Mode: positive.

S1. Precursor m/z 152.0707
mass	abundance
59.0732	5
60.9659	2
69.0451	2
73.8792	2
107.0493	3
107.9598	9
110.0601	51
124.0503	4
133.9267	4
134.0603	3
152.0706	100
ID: Likely Acetaminophen, CC(=O)Nc1ccc(O)cc1 (C8H9NO2, [M+H]+). It comes off at 4.0 min.
Peaks: 152.0706 C8H10NO2+ (precursor) | 134.0603 C8H8NO+ (H2O lost) | 110.0601 C6H8NO+ (C2H2O lost) | 107.0493 C7H7O+ (CH3NO lost)
Ranked candidates for C8H9NO2 [M+H]+: Acetaminophen, CC(=O)Nc1ccc(O)cc1: 71% | something else: 29%

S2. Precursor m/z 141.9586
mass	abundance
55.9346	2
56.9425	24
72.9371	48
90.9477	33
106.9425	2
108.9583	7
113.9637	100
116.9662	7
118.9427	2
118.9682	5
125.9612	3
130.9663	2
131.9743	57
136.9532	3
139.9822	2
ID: Reads as inorganic or metal-containing ion. It comes off at 4.0 min.

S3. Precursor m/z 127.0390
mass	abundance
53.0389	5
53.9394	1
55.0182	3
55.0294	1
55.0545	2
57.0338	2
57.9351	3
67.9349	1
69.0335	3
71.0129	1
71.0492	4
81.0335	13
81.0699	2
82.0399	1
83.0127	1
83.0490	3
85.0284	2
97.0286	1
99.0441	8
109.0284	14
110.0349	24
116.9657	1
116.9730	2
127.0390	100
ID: The ion is C6H7O3+. It comes off at 4.0 min.
Peaks: 127.0390 C6H7O3+ (precursor) | 109.0284 C6H5O2+ (H2O lost) | 99.0441 C5H7O2+ (CO lost) | 97.0286 C5H5O2+ (CH2O lost) | 85.0284 C4H5O2+ (C2H2O lost) | 83.0490 C5H7O+ (CO2 lost) | 83.0127 C4H3O2+ (C2H4O lost) | 81.0335 C5H5O+ (CH2O2 lost) | 71.0492 C4H7O+ (C2O2 lost) | 69.0335 C4H5O+ (C2H2O2 lost) | 57.0338 C3H5O+ (C3H2O2 lost) | 55.0545 C4H7+ (C2O3 lost) | 55.0182 C3H3O+ (C3H4O2 lost) | 53.0389 C4H5+ (C2H2O3 lost)

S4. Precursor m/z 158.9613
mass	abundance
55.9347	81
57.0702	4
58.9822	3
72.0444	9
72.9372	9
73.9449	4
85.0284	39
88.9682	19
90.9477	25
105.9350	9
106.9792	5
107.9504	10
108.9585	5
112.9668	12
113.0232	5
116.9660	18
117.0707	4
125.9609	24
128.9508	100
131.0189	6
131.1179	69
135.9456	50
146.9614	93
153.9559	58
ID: Reads as inorganic or metal-containing ion. It comes off at 4.0 min.

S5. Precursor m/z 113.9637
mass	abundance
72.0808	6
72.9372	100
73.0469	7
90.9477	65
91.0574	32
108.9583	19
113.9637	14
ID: Probably not a sample metabolite as such: iron adduct ion, FeC2H4NO+. It comes off at 4.0 min.

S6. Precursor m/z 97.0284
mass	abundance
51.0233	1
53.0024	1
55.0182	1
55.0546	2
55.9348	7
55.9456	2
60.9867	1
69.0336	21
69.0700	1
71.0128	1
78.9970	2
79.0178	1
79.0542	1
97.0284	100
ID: Best ion formula, uncertain: C5H5O2+. It comes off at 4.0 min.
Peaks: 97.0284 C5H5O2+ (precursor) | 71.0128 C3H3O2+ (C2H2 lost) | 69.0336 C4H5O+ (CO lost) | 55.0182 C3H3O+ (C2H2O lost) | 53.0024 C3HO+ (C2H4O lost)
Ranked candidates for C5H4O2 [M+H]+: 4-Pyrone, O=c1ccocc1: 22% | Furfural, O=Cc1ccco1: 5% | something else: 73%

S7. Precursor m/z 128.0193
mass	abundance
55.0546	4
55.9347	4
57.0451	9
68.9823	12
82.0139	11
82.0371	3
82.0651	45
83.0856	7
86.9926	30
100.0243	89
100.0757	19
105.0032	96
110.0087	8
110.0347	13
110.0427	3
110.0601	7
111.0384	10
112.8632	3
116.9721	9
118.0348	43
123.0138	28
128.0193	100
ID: Probably not a sample metabolite as such: magnesium adduct ion, MgC3H6NO3+. It comes off at 4.0 min.

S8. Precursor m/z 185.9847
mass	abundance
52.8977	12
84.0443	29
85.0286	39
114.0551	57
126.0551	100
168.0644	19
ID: Probably not a sample metabolite as such: iron adduct ion, FeC5H8NO3+. This scan alone may not settle the call. It comes off at 4.0 min.

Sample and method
Organism: Homo sapiens
Preparation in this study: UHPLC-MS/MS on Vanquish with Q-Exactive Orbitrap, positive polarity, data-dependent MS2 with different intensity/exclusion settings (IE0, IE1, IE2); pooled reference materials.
Run details: material: breast milk; method: LC-MS/MS positive, data-dependent MS2 setting IE0
Title: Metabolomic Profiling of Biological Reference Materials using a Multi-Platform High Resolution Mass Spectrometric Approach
